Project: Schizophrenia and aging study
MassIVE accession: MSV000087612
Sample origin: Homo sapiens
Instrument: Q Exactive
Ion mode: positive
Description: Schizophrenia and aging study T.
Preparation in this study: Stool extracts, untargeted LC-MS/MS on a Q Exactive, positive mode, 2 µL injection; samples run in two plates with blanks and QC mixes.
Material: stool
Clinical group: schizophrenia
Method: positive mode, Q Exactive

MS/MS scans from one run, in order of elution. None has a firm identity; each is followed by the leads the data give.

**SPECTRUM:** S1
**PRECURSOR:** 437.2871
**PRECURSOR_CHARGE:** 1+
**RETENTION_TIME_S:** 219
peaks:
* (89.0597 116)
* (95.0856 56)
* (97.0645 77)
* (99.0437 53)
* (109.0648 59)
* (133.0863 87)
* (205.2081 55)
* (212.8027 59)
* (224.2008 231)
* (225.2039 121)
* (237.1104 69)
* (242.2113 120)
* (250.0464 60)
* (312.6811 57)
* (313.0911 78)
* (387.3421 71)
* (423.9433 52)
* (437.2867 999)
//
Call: By mass alone: 133.0863 C6H13O3+, 109.0648 C7H9O+, 99.0437 C5H7O2+, 97.0645 C6H9O+, 95.0856 C7H11+, 89.0597 C4H9O2+.

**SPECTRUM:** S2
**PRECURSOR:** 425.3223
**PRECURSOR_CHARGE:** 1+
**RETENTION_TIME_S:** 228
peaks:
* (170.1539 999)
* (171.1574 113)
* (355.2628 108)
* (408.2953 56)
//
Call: Tentative formulas, best first: C20H45N2O7+ (60% of fragment height). By mass alone: 170.1539 C10H20NO+.

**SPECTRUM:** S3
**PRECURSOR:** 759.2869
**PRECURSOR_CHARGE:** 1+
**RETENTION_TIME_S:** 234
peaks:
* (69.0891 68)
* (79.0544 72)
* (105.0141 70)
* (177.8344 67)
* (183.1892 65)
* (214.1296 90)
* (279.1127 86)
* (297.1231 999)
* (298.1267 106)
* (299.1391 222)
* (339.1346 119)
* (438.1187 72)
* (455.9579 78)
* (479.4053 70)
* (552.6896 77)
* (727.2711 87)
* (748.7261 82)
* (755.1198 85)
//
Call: Ion formula probably C39H43N4O12+. This spectrum alone may not be enough to confirm it.
Assigned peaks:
- 438.1187 C23H20NO8+
- 339.1346 C19H19N2O4+
- 299.1391 C17H19N2O3+
- 297.1231 C17H17N2O3+
- 279.1127 C17H15N2O2+
- 79.0544 C6H7+

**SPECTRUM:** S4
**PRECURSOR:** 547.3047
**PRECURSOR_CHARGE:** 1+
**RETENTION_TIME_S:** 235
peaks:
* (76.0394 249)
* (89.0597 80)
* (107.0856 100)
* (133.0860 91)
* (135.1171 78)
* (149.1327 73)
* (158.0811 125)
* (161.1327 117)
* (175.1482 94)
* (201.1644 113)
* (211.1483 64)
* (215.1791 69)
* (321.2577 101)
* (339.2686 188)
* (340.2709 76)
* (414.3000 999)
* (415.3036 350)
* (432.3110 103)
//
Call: Ion formula probably C26H47N2O8S+.

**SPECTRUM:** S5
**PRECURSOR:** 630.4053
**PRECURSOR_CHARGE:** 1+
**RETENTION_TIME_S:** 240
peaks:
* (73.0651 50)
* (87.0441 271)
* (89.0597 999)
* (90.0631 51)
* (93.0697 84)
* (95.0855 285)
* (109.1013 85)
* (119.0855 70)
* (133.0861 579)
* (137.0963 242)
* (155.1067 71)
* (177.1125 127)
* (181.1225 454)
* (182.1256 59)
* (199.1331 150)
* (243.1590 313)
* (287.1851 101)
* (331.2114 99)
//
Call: Tentative formulas, best first: C29H60NO13+ (89% of fragment height). By mass alone: 155.1067 C9H15O2+, 137.0963 C9H13O+, 133.0861 C6H13O3+, 119.0855 C9H11+, 109.1013 C8H13+, 95.0855 C7H11+, 93.0697 C7H9+, 89.0597 C4H9O2+, 87.0441 C4H7O2+.

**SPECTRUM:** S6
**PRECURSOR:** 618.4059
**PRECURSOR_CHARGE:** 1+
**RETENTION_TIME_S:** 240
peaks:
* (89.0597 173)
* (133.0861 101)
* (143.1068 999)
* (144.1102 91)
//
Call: Likely CCCCCC(=O)OCCOCCOCCOCCOCCOCCOCCOCCOCCOCCOCCO (C28H56O13, [M+NH4]+).
Assigned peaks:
- 143.1068 C8H15O2+ (piece *CCOC(=O)CCCCC)
- 133.0861 C6H13O3+ (piece *CCOCCOCCO)
- 89.0597 C4H9O2+ (piece *CCOCCO)
Chance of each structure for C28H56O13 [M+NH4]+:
- CCCCCC(=O)OCCOCCOCCOCCOCCOCCOCCOCCOCCOCCOCCO: 0.72
- CCC(C)(C)C(=O)OCCOCCOCCOCCOCCOCCOCCOCCOCCOCCOCCO: 0.03
- not listed: 0.25

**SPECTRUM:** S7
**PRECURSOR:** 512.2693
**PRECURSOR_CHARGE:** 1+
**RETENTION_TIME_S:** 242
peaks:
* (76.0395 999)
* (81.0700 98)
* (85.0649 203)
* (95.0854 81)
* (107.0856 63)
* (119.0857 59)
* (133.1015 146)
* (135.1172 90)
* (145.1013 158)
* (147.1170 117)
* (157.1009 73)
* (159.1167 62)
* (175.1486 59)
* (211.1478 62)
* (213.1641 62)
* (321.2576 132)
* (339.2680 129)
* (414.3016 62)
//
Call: Likely formula C26H41NO7S ([M+H]+, ion C26H42NO7S+). Likely class: Steroids and steroid derivatives.
Assigned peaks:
- 414.3016 C26H40NO3+ (H2O4S lost)
- 339.2680 C24H35O+ (C2H7NO6S lost)
- 321.2576 C24H33+ (C2H9NO7S lost)
- 213.1641 C16H21+
- 211.1478 C16H19+
- 175.1486 C13H19+
- 159.1167 C12H15+
- 157.1009 C12H13+
- 147.1170 C11H15+
- 145.1013 C11H13+
- 135.1172 C10H15+
- 133.1015 C10H13+
- 119.0857 C9H11+
- 107.0856 C8H11+
- 95.0854 C7H11+
- 85.0649 C5H9O+
- 81.0700 C6H9+
- 76.0395 C2H6NO2+
Chance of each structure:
- CC(CCC(=O)NCC(=O)O)C1CCC2C3CC=C4CC(OS(=O)(=O)O)CCC4(C)C3CCC12C as [M+H]+: 0.27
- CC(CCC(=O)NCC(=O)O)C1CCC2C3C(O)CC4CC(OS(=O)(=O)O)CCC4(C)C3CCC12C as [M+H-H2O]+: 0.05
- not listed: 0.68

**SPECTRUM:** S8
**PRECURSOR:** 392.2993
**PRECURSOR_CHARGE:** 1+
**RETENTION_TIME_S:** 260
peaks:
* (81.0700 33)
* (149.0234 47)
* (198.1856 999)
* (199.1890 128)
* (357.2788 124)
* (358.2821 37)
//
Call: Likely formula C20H41NO6 ([M+H]+, ion C20H42NO6+).
Assigned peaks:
- 198.1856 C12H24NO+ (C8H18O5 lost)
Chance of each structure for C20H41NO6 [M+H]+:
- CCCCCCCCCC(=O)NCCOCCOCCOCCOCCO (in silico): 0.23
- not listed: 0.77
